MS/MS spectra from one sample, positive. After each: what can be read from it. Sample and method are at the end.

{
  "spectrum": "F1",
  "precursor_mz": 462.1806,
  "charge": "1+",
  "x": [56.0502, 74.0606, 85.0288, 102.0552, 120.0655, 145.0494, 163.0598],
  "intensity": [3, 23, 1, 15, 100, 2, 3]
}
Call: Low-mass fragments fit 120.0655 C4H10NO3+, 102.0552 C4H8NO2+. Ranked ion formulas (unconfirmed): C16H32NO14+ 0.69. Eluted at 1.5 min.

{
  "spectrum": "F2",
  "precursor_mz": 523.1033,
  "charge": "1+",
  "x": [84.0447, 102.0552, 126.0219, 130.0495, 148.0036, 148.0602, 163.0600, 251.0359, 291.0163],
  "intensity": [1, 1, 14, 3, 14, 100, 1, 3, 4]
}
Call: Low-mass fragments fit 148.0602 C5H10NO4+. Ranked ion formulas (unconfirmed): C26H20N4NaO5S+ 0.16. Eluted at 1.5 min.

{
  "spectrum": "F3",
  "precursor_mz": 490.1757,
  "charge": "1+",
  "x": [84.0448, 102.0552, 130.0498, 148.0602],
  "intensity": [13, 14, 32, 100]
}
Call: Likely magnesium adduct ion: MgC17H30N4O11+. Eluted at 1.5 min.

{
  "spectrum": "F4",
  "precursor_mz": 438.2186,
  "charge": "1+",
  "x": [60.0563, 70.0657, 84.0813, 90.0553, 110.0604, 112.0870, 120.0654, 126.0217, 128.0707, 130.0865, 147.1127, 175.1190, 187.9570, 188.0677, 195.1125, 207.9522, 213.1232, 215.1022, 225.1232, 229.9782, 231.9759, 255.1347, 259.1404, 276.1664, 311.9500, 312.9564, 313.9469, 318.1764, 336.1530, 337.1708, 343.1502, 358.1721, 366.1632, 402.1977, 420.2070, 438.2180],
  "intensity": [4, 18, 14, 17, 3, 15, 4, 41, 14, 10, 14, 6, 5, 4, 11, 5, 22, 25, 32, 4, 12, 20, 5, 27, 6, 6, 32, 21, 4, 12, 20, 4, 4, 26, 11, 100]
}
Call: Precursor loses 2 H2O to 402.1977, C6H10O5 to 276.1664. Low-mass fragments fit 147.1127 C6H15N2O2+, 130.0865 C6H12NO2+, 128.0707 C6H10NO2+, 120.0654 C4H10NO3+, 112.0870 C5H10N3+, 110.0604 C6H8NO+, 90.0553 C3H8NO2+. Eluted at 1.4 min.

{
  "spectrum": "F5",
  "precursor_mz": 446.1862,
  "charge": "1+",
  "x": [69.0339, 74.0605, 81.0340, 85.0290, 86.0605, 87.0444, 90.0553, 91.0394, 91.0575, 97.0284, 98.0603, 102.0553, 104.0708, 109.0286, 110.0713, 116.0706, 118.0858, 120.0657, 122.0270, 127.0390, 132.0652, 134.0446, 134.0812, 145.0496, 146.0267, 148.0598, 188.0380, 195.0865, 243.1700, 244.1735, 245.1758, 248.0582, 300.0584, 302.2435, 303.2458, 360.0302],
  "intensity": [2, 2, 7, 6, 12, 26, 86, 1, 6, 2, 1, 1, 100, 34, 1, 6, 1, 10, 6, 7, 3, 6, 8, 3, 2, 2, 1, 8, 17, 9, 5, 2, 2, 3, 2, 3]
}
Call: Best ion formula, uncertain: C16H32NO13+. Eluted at 1.5 min.
Assigned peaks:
81.0340 C5H5O+
85.0290 C4H5O2+
87.0444 C4H7O2+
109.0286 C6H5O2+
127.0390 C6H7O3+
195.0865 C7H15O6+

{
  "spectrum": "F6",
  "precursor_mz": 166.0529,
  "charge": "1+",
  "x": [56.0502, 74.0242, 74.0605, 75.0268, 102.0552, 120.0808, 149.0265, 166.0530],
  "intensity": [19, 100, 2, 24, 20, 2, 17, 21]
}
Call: Likely Methionine sulfoxide, C[S+]([O-])CCC(N)C(=O)O (C5H11NO3S, [M+H]+). Eluted at 1.5 min.
Assigned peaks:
56.0502 C3H6N+
74.0242 C2H4NO2+ (C3H8OS lost)
102.0552 C4H8NO2+ (CH4OS lost)
149.0265 C5H9O3S+ (NH3 lost)
166.0530 C5H12NO3S+ precursor
Chance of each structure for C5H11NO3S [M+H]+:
Methionine sulfoxide, C[S+]([O-])CCC(N)C(=O)O 86%
something else 14%

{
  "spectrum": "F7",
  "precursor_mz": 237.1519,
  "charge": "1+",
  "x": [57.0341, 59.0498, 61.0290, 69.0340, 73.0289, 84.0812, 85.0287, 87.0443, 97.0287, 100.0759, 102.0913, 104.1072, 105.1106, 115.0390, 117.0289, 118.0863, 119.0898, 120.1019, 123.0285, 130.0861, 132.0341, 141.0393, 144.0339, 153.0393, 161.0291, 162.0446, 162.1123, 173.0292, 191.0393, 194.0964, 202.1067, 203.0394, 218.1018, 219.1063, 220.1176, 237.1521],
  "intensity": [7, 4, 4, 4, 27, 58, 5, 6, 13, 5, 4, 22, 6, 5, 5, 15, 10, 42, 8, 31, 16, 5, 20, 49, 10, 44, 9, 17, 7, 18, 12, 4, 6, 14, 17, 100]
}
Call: No annotation. Eluted at 1.5 min.

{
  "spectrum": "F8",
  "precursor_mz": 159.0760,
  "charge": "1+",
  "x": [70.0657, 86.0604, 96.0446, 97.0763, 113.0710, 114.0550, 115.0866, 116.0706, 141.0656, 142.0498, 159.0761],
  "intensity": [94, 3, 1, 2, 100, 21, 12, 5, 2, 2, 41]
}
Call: C6H11N2O3+; most likely C6H10N2O3 as [M+H]+. No structure assigned. Class: Carboxylic acids and derivatives. Eluted at 1.5 min.
Assigned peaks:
70.0657 C4H8N+ (C2H3NO3 lost)
113.0710 C5H9N2O+ (CH2O2 lost)
114.0550 C5H8NO2+ (CH3NO lost)
115.0866 C5H11N2O+ (CO2 lost)
116.0706 C5H10NO2+ (HNCO lost)
159.0761 C6H11N2O3+ precursor
Chance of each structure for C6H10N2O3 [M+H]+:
NC(CCCN=C=O)C(=O)O (in silico) 9%
2-oxo-1,3-diazepane-4-carboxylic acid, O=C1NCCCC(C(=O)O)N1 7%
something else 84%

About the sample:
Sample origin: Mus musculus
Treatment: high-fat diet
Dataset: The effect of Hyperoside in High-fat Fed mus on Metabolism
